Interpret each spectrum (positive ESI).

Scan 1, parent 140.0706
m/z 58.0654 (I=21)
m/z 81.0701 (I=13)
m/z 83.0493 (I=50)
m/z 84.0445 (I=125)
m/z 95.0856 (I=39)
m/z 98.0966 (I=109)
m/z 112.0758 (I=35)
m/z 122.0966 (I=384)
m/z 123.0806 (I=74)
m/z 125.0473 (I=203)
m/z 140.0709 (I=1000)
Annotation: Likely formula C7H9NO2 ([M+H]+, ion C7H10NO2+). It comes off at 8.7 min.

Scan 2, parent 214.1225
m/z 57.0702 (I=20) "C4H9+"
m/z 71.0857 (I=11) "C5H11+"
m/z 95.0494 (I=7) "C6H7O+"
m/z 107.0732 (I=16) "C7H9N+•"
m/z 141.0007 (I=19)
m/z 154.0870 (I=5)
m/z 158.0272 (I=13)
m/z 169.1227 (I=12)
m/z 196.0976 (I=8)
m/z 199.0997 (I=10) "C13H13NO+•"
m/z 214.1229 (I=1000) "C14H16NO+ precursor"
Annotation: Tentative composition C14H16NO+. Estimated probability 0.89. It comes off at 8.7 min.

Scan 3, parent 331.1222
m/z 259.0902 (I=147) "C14H15N2OS+ loss of C2H4N2O"
m/z 271.0901 (I=1000) "C15H15N2OS+ loss of CH4N2O"
m/z 331.1224 (I=533) "C16H19N4O2S+ precursor"
Annotation: Likely formula C16H18N4O2S ([M+H]+, ion C16H19N4O2S+). Estimated probability 0.73. It comes off at 8.9 min.

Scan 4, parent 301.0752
m/z 58.0653 (I=33)
m/z 124.0395 (I=36)
m/z 129.0525 (I=55) "C4H10NaO3+"
m/z 168.0658 (I=47)
m/z 172.0583 (I=263) "C5H11NNaO4+"
m/z 198.0378 (I=60) "C6H9NNaO5+"
m/z 215.0641 (I=589) "C6H12N2NaO5+ loss of C2H2N2O2"
m/z 241.0432 (I=392) "C7H10N2NaO6+ loss of CH4N2O"
m/z 258.0698 (I=240) "C7H13N3NaO6+ loss of HNCO"
m/z 284.0490 (I=1000) "C8H11N3NaO7+ loss of NH3"
m/z 301.0759 (I=244) "C8H14N4NaO7+ precursor"
Annotation: Likely formula C8H14N4O7 ([M+Na]+, ion C8H14N4NaO7+). Estimated probability 0.73. It comes off at 9.0 min.
Chance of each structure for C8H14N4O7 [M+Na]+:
  0.19 NC(=O)NC(=O)OCCOCCOC(=O)NC(N)=O (in silico)
  0.81 other

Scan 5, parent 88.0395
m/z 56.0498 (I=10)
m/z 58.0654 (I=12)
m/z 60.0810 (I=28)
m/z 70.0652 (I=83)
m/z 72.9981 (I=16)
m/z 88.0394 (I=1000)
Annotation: Tentative composition C3H6NO2+. It comes off at 9.0 min.

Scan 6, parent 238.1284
m/z 58.9495 (I=37)
m/z 70.0654 (I=41) "C4H8N+"
m/z 75.1052 (I=31)
m/z 88.0395 (I=1000) "C3H6NO2+"
m/z 89.0598 (I=301) "C4H9O2+"
m/z 122.0604 (I=44) "C7H8NO+"
m/z 133.0861 (I=138) "C6H13O3+"
m/z 150.0550 (I=42) "C8H8NO2+ loss of CH12O4"
m/z 174.0917 (I=45)
m/z 178.0864 (I=58)
m/z 192.0880 (I=42)
m/z 192.1024 (I=86)
m/z 193.0975 (I=47)
m/z 195.1224 (I=49) "C8H19O5+ loss of HNCO"
m/z 202.0862 (I=42)
m/z 210.7710 (I=42)
m/z 220.0972 (I=185)
m/z 220.1077 (I=49)
m/z 220.1339 (I=173)
m/z 220.1696 (I=58)
m/z 234.9599 (I=34)
Annotation: Tentative composition C9H20NO6+. The call may need more than this one scan. Estimated probability 0.75. It comes off at 9.0 min.
Chance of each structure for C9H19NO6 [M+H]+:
  0.45 2-[2-[2-(2-hydroxyethoxy)ethoxy]ethoxy]ethyl carbamate, NC(=O)OCCOCCOCCOCCO
  0.55 other

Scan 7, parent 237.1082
m/z 88.0395 (I=568) "C3H6NO2+"
m/z 89.0598 (I=1000) "C4H9O2+"
m/z 114.0187 (I=33)
m/z 133.0861 (I=252) "C6H13O3+"
m/z 151.0967 (I=155) "C6H15O4+ loss of C2H2N2O2"
m/z 205.0723 (I=48)
Annotation: Likely formula C8H16N2O6 ([M+H]+, ion C8H17N2O6+). Estimated probability 0.72. It comes off at 9.4 min.
Chance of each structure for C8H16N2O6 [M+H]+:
  0.10 2-[2-(2-carbamoyloxyethoxy)ethoxy]ethyl carbamate, NC(=O)OCCOCCOCCOC(N)=O
  0.90 other

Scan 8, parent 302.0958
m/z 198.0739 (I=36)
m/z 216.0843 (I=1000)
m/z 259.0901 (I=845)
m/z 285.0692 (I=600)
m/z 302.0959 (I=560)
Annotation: Precursor loses NH3 to 285.0692, HNCO to 259.0901. Candidate ion formulas, none certain: C15H16N3O2S+ 0.79. If right, neutral C15H15N3O2S, [M+H]+. If C15H16N3O2S+: fragment formulas: 285.0692 C15H13N2O2S+, 259.0901 C14H15N2OS+, 216.0843 C13H14NS+. It comes off at 9.5 min.

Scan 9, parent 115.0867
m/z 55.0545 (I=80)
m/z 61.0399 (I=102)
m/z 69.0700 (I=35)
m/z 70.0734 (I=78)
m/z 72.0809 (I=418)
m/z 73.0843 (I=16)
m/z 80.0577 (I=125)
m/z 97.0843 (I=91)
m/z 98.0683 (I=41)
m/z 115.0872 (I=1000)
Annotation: Precursor loses HNCO to 72.0809. Low-mass fragments fit 72.0809 C4H10N+, 69.0700 C5H9+, 55.0545 C4H7+. Candidate ion formulas, none certain: C5H11N2O+ 0.21. It comes off at 9.6 min.

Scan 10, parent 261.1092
m/z 111.0442 (I=33)
m/z 151.0729 (I=1000)
m/z 243.0995 (I=41) "C11H11N6O+ loss of H2O"
m/z 261.1098 (I=583) "C11H13N6O2+ precursor"
Annotation: Likely formula C11H12N6O2 ([M+H]+, ion C11H13N6O2+). Estimated probability 0.72. It comes off at 9.6 min.
Chance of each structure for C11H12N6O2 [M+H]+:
  0.19 Nc1nc(N)c2ncn(C3C=CC(C(=O)O)C3)c2n1 (in silico)
  0.81 other

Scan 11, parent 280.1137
m/z 58.0654 (I=35)
m/z 88.0395 (I=1000) "C3H6NO2+"
m/z 89.0599 (I=144)
m/z 91.0544 (I=94) "C7H7+"
m/z 133.0862 (I=85)
m/z 151.0967 (I=107)
m/z 188.1290 (I=44)
m/z 237.9551 (I=37)
m/z 280.1176 (I=40) "C10H22N3O2S2+ precursor"
Annotation: Likely formula C5H9NOS ([2M+NH4]+, ion C10H22N3O2S2+). Another ion of the same compound would help confirm this. Estimated probability 0.72. It comes off at 9.6 min.

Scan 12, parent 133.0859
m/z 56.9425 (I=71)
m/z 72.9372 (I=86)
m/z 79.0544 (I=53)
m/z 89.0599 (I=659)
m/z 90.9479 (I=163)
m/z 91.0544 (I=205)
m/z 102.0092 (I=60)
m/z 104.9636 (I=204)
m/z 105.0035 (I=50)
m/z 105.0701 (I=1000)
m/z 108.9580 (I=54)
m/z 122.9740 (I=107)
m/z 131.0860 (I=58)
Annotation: Low-mass fragments fit 89.0599 C4H9O2+. It comes off at 9.7 min.

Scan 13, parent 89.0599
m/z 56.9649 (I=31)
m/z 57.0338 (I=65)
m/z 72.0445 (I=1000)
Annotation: Tentative composition C4H9O2+. May be an in-source fragment. Much of the strong signal is not assigned to this ion. It comes off at 9.7 min.

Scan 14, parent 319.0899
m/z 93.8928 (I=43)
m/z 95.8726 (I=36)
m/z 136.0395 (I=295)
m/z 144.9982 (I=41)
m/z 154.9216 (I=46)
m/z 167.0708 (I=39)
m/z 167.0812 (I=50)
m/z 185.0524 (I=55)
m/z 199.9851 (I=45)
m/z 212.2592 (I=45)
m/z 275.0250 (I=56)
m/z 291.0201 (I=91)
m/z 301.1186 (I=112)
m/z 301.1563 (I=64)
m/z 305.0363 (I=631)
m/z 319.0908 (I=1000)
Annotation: Ion formula C10H20KN2O7+; adduct and structure open. Another ion of the same compound would help confirm this. It comes off at 9.7 min.

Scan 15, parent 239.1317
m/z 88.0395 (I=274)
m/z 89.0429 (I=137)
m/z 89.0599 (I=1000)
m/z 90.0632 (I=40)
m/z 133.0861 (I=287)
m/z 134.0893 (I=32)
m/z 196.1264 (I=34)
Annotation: [M+H]+ of C9H19NO6; best candidate, uncertain: 2-[2-[2-(2-hydroxyethoxy)ethoxy]ethoxy]ethyl carbamate, NC(=O)OCCOCCOCCOCCO. Likely class: Carboxylic acids and derivatives. What was isolated is the M+1 isotope of that ion. Estimated probability 0.69. It comes off at 9.8 min.

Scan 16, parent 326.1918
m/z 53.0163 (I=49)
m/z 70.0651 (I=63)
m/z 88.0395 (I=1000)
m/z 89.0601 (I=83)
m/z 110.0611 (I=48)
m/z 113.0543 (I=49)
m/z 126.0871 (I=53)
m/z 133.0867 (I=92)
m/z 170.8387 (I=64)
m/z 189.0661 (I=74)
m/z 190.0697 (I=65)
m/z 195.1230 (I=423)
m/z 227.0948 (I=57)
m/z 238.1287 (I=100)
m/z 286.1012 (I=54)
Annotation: Low-mass fragments fit 133.0867 C6H13O3+, 89.0601 C4H9O2+, 88.0395 C3H6NO2+, 70.0651 C4H8N+. Candidate ion formulas, none certain: C12H28N3O7+ 0.45. It comes off at 9.8 min.

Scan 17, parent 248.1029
m/z 71.0605 (I=122) "C3H7N2+"
m/z 91.0544 (I=360) "C7H7+"
m/z 99.0555 (I=866) "C4H7N2O+"
m/z 99.0919 (I=268)
m/z 104.0496 (I=121) "C7H6N+"
m/z 127.0505 (I=900) "C5H7N2O2+"
m/z 143.9874 (I=97)
m/z 147.0922 (I=62) "C9H11N2+"
m/z 151.9772 (I=85)
m/z 156.1026 (I=76)
m/z 173.0955 (I=92)
m/z 173.9976 (I=203)
m/z 174.1031 (I=115) "C10H12N3+ loss of C2H2O3"
m/z 175.0871 (I=86) "C10H11N2O+ loss of C2H3NO2"
m/z 177.9927 (I=288)
m/z 192.0081 (I=391)
m/z 196.0033 (I=440)
m/z 200.0821 (I=160) "C11H10N3O+ loss of CH4O2"
m/z 202.0977 (I=571) "C11H12N3O+ loss of CH2O2"
m/z 205.0166 (I=80)
m/z 218.0237 (I=271)
m/z 220.1083 (I=901) "C11H14N3O2+ loss of CO"
m/z 222.0188 (I=1000)
m/z 230.0817 (I=72)
m/z 230.0929 (I=253) "C12H12N3O2+ loss of H2O"
m/z 230.1044 (I=252)
m/z 230.1182 (I=113)
m/z 236.0348 (I=85)
Annotation: Tentative composition C12H14N3O3+. Estimated probability 0.59. It comes off at 9.8 min.

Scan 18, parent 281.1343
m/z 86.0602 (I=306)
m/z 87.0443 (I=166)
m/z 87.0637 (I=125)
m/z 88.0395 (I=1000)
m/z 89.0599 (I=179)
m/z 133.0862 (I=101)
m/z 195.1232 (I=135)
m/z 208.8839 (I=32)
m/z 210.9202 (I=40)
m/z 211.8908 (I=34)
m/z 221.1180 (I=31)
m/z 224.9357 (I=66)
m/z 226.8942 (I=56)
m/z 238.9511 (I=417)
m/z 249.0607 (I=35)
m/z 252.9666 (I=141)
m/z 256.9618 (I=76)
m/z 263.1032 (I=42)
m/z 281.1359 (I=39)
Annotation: Low-mass fragments fit 133.0862 C6H13O3+, 89.0599 C4H9O2+, 88.0395 C3H6NO2+, 87.0443 C4H7O2+, 86.0602 C4H8NO+. It comes off at 9.8 min.

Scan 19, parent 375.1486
m/z 260.1106 (I=32)
m/z 303.1165 (I=232) "C16H19N2O2S+ loss of C2H4N2O"
m/z 315.1164 (I=1000) "C17H19N2O2S+ loss of CH4N2O"
m/z 375.1488 (I=531) "C18H23N4O3S+ precursor"
Annotation: Likely formula C18H22N4O3S ([M+H]+, ion C18H23N4O3S+). Estimated probability 0.84. It comes off at 10.0 min.

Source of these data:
Acquired on: Q Exactive HF
Preparation in this study: 1 L river water, solid-phase extraction on HLB disks, eluted with organic solvents, dried and resuspended in acetonitrile/water 10:90. LC-HRMS on Q Exactive HF, positive mode.
Extract: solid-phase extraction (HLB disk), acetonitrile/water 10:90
Material: river surface water
Method: LC-HRMS Q Exactive HF, positive mode
Setting: river, Luxembourg monitoring
Study: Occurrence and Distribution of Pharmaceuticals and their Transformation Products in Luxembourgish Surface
